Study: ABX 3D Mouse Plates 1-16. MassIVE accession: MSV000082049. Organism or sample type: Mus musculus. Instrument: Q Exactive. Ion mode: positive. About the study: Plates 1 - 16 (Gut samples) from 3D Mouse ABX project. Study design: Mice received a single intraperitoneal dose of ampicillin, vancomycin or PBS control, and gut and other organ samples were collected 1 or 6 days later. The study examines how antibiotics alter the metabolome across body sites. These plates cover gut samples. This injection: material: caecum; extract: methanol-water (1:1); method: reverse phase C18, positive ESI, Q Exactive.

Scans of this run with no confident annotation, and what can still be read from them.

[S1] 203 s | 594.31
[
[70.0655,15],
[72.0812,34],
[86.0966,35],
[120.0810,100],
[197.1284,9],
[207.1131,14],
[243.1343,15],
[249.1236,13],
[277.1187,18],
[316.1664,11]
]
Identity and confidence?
Small ions: 120.0810 C8H10N+, 86.0966 C5H12N+, 72.0812 C4H10N+, 70.0655 C4H8N+. Often a marker: 120.0810 (phenylalanine immonium), 86.0966 (leucine or isoleucine immonium), 70.0655 (proline immonium); isomers are possible. No confident formula. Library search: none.

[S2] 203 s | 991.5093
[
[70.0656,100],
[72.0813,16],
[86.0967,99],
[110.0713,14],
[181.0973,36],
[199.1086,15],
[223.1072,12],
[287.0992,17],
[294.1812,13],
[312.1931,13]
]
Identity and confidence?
Small ions: 110.0713 C5H8N3+, 86.0967 C5H12N+, 72.0813 C4H10N+, 70.0656 C4H8N+. Often a marker: 86.0967 (leucine or isoleucine immonium), 70.0656 (proline immonium); isomers are possible. No confident formula. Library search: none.

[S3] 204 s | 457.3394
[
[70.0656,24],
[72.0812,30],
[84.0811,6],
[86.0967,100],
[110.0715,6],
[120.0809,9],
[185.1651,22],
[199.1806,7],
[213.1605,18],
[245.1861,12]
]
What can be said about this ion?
Small ions: 120.0809 C8H10N+, 110.0715 C5H8N3+, 86.0967 C5H12N+, 84.0811 C5H10N+, 72.0812 C4H10N+, 70.0656 C4H8N+. Often a marker: 86.0967 (leucine or isoleucine immonium), 70.0656 (proline immonium); isomers are possible. No confident formula. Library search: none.

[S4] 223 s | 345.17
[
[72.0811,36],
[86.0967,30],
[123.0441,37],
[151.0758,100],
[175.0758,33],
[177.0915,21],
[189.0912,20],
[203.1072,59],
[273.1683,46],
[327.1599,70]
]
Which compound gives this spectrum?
Small ions: 151.0758 C9H11O2+, 123.0441 C7H7O2+, 86.0967 C5H12N+, 72.0811 C4H10N+. Often a marker: 86.0967 (leucine or isoleucine immonium); isomers are possible. No confident formula. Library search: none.

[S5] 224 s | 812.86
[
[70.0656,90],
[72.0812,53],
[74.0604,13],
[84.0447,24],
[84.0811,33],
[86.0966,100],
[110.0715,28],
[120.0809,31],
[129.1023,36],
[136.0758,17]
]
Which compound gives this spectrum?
Small ions: 136.0758 C8H10NO+, 120.0809 C8H10N+, 110.0715 C5H8N3+, 86.0966 C5H12N+, 84.0811 C5H10N+, 84.0447 C4H6NO+, 74.0604 C3H8NO+, 72.0812 C4H10N+, 70.0656 C4H8N+. Often a marker: 136.0758 (tyrosine immonium), 120.0809 (phenylalanine immonium), 110.0715 (histidine immonium); isomers are possible. No confident formula. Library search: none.

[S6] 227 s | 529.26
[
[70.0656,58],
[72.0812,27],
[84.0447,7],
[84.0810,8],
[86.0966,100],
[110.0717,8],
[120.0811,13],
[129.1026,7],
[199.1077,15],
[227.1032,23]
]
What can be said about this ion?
Small ions: 120.0811 C8H10N+, 110.0717 C5H8N3+, 86.0966 C5H12N+, 84.0810 C5H10N+, 84.0447 C4H6NO+, 72.0812 C4H10N+, 70.0656 C4H8N+. Often a marker: 86.0966 (leucine or isoleucine immonium), 70.0656 (proline immonium); isomers are possible. No confident formula. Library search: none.

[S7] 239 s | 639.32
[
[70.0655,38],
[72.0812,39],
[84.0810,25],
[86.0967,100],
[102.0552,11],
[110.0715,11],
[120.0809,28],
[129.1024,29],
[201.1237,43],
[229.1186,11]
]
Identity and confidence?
Small ions: 120.0809 C8H10N+, 110.0715 C5H8N3+, 102.0552 C4H8NO2+, 86.0967 C5H12N+, 84.0810 C5H10N+, 72.0812 C4H10N+, 70.0655 C4H8N+. Often a marker: 120.0809 (phenylalanine immonium), 86.0967 (leucine or isoleucine immonium), 84.0810 (lysine or pipecolate immonium); isomers are possible. No confident formula. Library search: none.

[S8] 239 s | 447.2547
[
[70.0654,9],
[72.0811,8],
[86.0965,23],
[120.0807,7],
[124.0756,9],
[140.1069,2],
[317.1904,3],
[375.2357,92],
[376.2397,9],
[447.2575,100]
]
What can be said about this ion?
Small ions: 120.0807 C8H10N+, 86.0965 C5H12N+, 72.0811 C4H10N+, 70.0654 C4H8N+. Often a marker: 86.0965 (leucine or isoleucine immonium); isomers are possible. No confident formula. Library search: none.

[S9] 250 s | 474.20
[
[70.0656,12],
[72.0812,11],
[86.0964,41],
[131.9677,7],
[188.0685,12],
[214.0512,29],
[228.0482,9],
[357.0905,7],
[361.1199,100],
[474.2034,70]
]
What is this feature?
Small ions: 86.0964 C5H12N+, 72.0812 C4H10N+, 70.0656 C4H8N+. Often a marker: 86.0964 (leucine or isoleucine immonium); isomers are possible. No confident formula. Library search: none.

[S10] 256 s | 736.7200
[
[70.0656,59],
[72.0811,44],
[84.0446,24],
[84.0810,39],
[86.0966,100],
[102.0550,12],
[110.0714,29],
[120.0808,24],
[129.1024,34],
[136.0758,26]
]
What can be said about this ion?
Small ions: 136.0758 C8H10NO+, 120.0808 C8H10N+, 110.0714 C5H8N3+, 102.0550 C4H8NO2+, 86.0966 C5H12N+, 84.0810 C5H10N+, 84.0446 C4H6NO+, 72.0811 C4H10N+, 70.0656 C4H8N+. Often a marker: 136.0758 (tyrosine immonium), 120.0808 (phenylalanine immonium), 110.0714 (histidine immonium); isomers are possible. No confident formula. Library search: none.

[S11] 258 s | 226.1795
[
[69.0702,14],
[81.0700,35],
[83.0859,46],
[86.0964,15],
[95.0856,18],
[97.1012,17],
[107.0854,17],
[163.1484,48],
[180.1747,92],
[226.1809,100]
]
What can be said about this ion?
Small ions: 163.1484 C12H19+, 107.0854 C8H11+, 97.1012 C7H13+, 95.0856 C7H11+, 86.0964 C5H12N+, 83.0859 C6H11+, 81.0700 C6H9+, 69.0702 C5H9+. Often a marker: 86.0964 (leucine or isoleucine immonium); isomers are possible. No confident formula. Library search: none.

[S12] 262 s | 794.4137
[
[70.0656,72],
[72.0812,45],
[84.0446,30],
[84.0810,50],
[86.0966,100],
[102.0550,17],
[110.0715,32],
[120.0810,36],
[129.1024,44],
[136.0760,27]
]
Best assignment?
Small ions: 136.0760 C8H10NO+, 120.0810 C8H10N+, 110.0715 C5H8N3+, 102.0550 C4H8NO2+, 86.0966 C5H12N+, 84.0810 C5H10N+, 84.0446 C4H6NO+, 72.0812 C4H10N+, 70.0656 C4H8N+. Often a marker: 136.0760 (tyrosine immonium), 120.0810 (phenylalanine immonium), 110.0715 (histidine immonium); isomers are possible. No confident formula. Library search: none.

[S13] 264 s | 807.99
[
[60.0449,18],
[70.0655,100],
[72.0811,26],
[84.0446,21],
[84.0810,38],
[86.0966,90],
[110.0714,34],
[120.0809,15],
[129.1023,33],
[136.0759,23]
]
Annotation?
Small ions: 136.0759 C8H10NO+, 120.0809 C8H10N+, 110.0714 C5H8N3+, 86.0966 C5H12N+, 84.0810 C5H10N+, 84.0446 C4H6NO+, 72.0811 C4H10N+, 70.0655 C4H8N+, 60.0449 C2H6NO+. Often a marker: 136.0759 (tyrosine immonium), 120.0809 (phenylalanine immonium), 110.0714 (histidine immonium); isomers are possible. No confident formula. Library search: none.

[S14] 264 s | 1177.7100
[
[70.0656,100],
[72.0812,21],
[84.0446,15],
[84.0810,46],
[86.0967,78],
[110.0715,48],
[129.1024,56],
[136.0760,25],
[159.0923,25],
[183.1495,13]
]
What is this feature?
Small ions: 159.0923 C10H11N2+, 136.0760 C8H10NO+, 110.0715 C5H8N3+, 86.0967 C5H12N+, 84.0810 C5H10N+, 84.0446 C4H6NO+, 72.0812 C4H10N+, 70.0656 C4H8N+. Often a marker: 159.0923 (tryptophan immonium), 136.0760 (tyrosine immonium), 110.0715 (histidine immonium); isomers are possible. No confident formula. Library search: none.

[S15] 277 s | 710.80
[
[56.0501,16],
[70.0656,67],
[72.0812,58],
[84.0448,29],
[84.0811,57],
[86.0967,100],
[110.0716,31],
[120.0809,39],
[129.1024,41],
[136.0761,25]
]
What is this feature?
Small ions: 136.0761 C8H10NO+, 120.0809 C8H10N+, 110.0716 C5H8N3+, 86.0967 C5H12N+, 84.0811 C5H10N+, 84.0448 C4H6NO+, 72.0812 C4H10N+, 70.0656 C4H8N+, 56.0501 C3H6N+. Often a marker: 136.0761 (tyrosine immonium), 120.0809 (phenylalanine immonium), 110.0716 (histidine immonium); isomers are possible. No confident formula. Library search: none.

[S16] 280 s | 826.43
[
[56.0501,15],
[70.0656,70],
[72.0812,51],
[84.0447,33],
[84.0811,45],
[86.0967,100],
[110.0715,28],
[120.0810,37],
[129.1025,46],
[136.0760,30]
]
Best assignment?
Small ions: 136.0760 C8H10NO+, 120.0810 C8H10N+, 110.0715 C5H8N3+, 86.0967 C5H12N+, 84.0811 C5H10N+, 84.0447 C4H6NO+, 72.0812 C4H10N+, 70.0656 C4H8N+, 56.0501 C3H6N+. Often a marker: 136.0760 (tyrosine immonium), 120.0810 (phenylalanine immonium), 110.0715 (histidine immonium); isomers are possible. No confident formula. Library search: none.

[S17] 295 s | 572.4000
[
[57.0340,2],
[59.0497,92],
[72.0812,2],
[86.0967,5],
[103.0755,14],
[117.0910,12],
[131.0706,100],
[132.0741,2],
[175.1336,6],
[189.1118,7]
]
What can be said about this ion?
Small ions: 131.0706 C6H11O3+, 117.0910 C6H13O2+, 103.0755 C5H11O2+, 86.0967 C5H12N+, 59.0497 C3H7O+. No confident formula. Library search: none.

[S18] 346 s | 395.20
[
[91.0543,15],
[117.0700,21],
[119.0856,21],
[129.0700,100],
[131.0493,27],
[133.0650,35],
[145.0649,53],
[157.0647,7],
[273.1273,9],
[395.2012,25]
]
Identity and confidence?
Small ions: 129.0700 C10H9+, 119.0856 C9H11+, 117.0700 C9H9+, 91.0543 C7H7+. Often a marker: 91.0543 (benzyl or tropylium); isomers are possible. No confident formula. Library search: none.

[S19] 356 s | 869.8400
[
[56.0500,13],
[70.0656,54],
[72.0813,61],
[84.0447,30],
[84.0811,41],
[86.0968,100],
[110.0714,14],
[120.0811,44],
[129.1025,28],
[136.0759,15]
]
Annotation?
Small ions: 136.0759 C8H10NO+, 120.0811 C8H10N+, 110.0714 C5H8N3+, 86.0968 C5H12N+, 84.0811 C5H10N+, 84.0447 C4H6NO+, 72.0813 C4H10N+, 70.0656 C4H8N+, 56.0500 C3H6N+. Often a marker: 136.0759 (tyrosine immonium), 120.0811 (phenylalanine immonium), 86.0968 (leucine or isoleucine immonium); isomers are possible. No confident formula. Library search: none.

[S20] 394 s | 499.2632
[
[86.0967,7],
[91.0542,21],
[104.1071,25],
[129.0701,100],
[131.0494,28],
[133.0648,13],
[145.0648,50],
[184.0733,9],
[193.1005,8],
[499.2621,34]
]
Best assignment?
Small ions: 129.0701 C10H9+, 104.1071 C5H14NO+, 91.0542 C7H7+, 86.0967 C5H12N+. Often a marker: 104.1071 (choline), 91.0542 (benzyl or tropylium); isomers are possible. No confident formula. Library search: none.

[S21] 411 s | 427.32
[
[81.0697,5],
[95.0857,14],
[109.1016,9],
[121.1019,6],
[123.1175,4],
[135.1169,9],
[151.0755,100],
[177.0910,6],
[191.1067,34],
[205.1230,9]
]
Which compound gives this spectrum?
Small ions: 135.1169 C10H15+, 121.1019 C9H13+, 109.1016 C8H13+, 95.0857 C7H11+, 81.0697 C6H9+. No confident formula. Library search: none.

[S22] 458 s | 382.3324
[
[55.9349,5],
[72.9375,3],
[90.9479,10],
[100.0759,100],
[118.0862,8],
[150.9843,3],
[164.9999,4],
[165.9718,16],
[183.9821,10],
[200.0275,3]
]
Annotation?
Small ions: 118.0862 C5H12NO2+, 100.0759 C5H10NO+. No confident formula. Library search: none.

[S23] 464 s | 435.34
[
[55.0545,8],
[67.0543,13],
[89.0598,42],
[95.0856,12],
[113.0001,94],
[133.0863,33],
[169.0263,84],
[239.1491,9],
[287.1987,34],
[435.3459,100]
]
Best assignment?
Small ions: 133.0863 C6H13O3+, 95.0856 C7H11+, 89.0598 C4H9O2+, 67.0543 C5H7+, 55.0545 C4H7+. Often a marker: 133.0863 (polyethylene glycol unit), 89.0598 (polyethylene glycol unit); isomers are possible. No confident formula. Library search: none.
